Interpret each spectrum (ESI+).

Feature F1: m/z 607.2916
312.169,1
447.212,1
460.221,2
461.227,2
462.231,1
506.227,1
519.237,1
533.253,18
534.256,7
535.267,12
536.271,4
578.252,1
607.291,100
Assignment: Best ion formula, uncertain: C36H39N4O5+. Another ion of the same compound would help confirm this. Observed at 296 s.

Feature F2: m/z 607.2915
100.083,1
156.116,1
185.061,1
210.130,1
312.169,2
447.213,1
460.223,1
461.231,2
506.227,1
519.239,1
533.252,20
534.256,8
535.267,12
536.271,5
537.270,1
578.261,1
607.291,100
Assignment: Best ion formula, uncertain: C36H39N4O5+. Another ion of the same compound would help confirm this. Observed at 299 s.

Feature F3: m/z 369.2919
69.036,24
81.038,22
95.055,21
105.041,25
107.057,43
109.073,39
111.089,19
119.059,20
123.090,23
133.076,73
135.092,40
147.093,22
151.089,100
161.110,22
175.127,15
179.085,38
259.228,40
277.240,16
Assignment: Low-mass fragments fit 135.092 C8H11N2+, 133.076 C8H9N2+. No confident formula. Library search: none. Observed at 283 s.

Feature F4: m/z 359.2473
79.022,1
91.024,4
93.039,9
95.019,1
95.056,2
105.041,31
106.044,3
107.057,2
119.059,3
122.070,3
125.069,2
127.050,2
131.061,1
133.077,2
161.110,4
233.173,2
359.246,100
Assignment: Low-mass fragments fit 133.077 C8H9N2+, 127.050 C5H7N2O2+. No confident formula. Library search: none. Observed at 291 s.

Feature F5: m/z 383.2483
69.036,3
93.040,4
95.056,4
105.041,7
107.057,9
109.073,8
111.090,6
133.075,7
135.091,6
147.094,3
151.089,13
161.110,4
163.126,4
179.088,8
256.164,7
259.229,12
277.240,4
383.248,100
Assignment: Low-mass fragments fit 135.091 C8H11N2+. No confident formula. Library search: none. Observed at 284 s.

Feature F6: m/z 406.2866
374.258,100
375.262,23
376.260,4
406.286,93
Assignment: Formula candidates: C26H36N3O+ (score 0.13, explains 41%). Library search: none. Observed at 198 s.

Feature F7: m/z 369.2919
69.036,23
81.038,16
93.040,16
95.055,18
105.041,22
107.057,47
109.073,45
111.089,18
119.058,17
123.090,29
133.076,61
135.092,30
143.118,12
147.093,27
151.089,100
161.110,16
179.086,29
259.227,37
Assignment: Low-mass fragments fit 143.118 C7H15N2O+, 135.092 C8H11N2+, 133.076 C8H9N2+. No confident formula. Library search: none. Observed at 284 s.

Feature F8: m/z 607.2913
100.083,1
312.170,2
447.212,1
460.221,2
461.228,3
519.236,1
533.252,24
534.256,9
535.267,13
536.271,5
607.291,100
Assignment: Best ion formula, uncertain: C36H39N4O5+. Another ion of the same compound would help confirm this. Observed at 301 s.

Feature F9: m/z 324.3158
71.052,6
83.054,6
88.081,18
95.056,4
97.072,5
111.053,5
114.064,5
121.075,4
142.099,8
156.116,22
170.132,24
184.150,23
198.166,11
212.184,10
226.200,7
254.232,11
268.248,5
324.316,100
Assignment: No confident formula. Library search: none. Observed at 300 s.

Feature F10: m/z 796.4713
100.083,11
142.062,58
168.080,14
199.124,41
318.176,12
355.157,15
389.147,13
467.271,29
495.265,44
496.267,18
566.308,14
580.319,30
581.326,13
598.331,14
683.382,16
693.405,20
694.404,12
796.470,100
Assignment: No confident formula. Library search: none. Observed at 225 s.

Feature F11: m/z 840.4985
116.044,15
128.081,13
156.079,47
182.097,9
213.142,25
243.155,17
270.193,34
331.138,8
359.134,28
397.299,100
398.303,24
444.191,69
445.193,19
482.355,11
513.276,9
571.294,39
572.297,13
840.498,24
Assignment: Low-mass fragments fit 128.081 C5H10N3O+. No confident formula. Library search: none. Observed at 199 s.

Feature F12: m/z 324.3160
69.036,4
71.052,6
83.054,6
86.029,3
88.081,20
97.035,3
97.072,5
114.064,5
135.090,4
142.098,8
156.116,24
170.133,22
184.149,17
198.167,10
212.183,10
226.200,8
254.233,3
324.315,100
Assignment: No confident formula. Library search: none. Observed at 305 s.

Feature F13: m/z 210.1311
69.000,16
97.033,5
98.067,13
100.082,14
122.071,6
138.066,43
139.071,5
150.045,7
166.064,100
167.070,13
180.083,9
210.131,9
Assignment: No confident formula. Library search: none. Observed at 208 s.

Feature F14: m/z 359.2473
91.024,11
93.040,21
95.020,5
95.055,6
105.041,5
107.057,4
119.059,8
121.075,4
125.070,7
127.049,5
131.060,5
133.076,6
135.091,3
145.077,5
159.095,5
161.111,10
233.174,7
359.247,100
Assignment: Low-mass fragments fit 135.091 C8H11N2+, 133.076 C8H9N2+, 131.060 C8H7N2+. No confident formula. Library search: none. Observed at 288 s.

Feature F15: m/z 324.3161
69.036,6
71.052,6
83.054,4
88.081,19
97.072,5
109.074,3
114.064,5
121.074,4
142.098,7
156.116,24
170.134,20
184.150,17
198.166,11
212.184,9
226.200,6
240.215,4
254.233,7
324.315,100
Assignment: No confident formula. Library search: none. Observed at 304 s.

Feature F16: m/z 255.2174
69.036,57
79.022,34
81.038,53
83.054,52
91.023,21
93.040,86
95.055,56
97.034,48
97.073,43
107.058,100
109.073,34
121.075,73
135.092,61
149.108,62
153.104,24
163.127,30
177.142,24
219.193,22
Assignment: No confident formula. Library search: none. Observed at 246 s.

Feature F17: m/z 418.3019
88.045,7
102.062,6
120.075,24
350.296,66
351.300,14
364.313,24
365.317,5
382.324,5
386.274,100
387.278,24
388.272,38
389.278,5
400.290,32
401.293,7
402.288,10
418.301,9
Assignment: Precursor loses H2O to 400.290, CH4O to 386.274. No confident formula. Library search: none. Observed at 261 s.

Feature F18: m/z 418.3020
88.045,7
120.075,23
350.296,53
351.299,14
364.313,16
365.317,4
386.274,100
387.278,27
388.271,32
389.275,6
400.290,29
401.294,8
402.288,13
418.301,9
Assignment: Precursor loses H2O to 400.290, CH4O to 386.274. No confident formula. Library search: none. Observed at 262 s.

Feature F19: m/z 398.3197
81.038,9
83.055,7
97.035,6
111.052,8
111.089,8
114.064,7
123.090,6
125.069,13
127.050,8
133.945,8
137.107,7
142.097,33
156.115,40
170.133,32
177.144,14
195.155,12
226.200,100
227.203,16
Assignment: Low-mass fragments fit 142.097 C6H12N3O+, 137.107 C8H13N2+, 127.050 C5H7N2O2+. No confident formula. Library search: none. Observed at 228 s.

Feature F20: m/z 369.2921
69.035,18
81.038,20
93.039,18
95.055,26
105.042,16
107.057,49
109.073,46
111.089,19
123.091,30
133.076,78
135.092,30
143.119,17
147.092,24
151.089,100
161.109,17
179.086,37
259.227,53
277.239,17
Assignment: Low-mass fragments fit 135.092 C8H11N2+, 133.076 C8H9N2+. No confident formula. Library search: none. Observed at 279 s.

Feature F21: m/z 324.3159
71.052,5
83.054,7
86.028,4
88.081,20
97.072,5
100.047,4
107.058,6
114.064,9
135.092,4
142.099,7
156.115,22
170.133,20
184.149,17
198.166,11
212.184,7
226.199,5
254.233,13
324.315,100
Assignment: No confident formula. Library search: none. Observed at 302 s.

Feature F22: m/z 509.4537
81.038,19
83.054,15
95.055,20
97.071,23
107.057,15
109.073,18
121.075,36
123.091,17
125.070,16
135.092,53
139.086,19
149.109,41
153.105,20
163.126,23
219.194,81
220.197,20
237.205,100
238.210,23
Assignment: Low-mass fragments fit 135.092 C8H11N2+. No confident formula. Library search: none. Observed at 253 s.

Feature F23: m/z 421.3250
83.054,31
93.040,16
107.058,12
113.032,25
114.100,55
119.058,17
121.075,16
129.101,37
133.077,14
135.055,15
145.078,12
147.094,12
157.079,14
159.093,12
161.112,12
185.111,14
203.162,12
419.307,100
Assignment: No confident formula. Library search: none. Observed at 315 s.

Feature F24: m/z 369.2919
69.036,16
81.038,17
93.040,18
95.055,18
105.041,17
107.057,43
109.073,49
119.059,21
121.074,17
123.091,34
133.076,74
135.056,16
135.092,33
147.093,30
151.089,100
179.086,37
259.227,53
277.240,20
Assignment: Low-mass fragments fit 135.092 C8H11N2+, 133.076 C8H9N2+, 123.091 C7H11N2+. No confident formula. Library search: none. Observed at 280 s.

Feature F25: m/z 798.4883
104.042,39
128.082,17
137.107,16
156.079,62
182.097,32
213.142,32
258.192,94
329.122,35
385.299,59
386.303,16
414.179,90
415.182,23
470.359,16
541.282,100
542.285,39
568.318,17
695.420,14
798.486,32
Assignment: Low-mass fragments fit 137.107 C8H13N2+, 128.082 C5H10N3O+. No confident formula. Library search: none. Observed at 198 s.

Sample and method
Source: Moorena bouillonii
Acquired on: impact HD
Material: cyanobacterial biomass
Extract: dichloromethane-methanol (2:1)
Setting: Palmyra Atoll
Shrimp association: shrimp
Latitude and longitude as deposited: 5.90 N, 162.12 W
Project: Moorena bouillonii extracts
